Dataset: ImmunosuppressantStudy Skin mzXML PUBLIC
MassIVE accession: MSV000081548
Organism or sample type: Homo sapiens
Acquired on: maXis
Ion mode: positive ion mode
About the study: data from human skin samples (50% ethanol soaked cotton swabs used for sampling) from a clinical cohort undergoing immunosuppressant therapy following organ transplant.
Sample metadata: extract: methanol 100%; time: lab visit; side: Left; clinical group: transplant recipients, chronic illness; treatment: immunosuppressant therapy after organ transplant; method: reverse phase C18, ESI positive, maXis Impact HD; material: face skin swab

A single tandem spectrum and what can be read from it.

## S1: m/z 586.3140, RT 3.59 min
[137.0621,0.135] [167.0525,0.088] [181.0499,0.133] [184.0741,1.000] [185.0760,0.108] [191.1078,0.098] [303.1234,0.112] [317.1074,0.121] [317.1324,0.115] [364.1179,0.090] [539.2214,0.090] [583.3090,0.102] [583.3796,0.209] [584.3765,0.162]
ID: No confident formula. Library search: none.
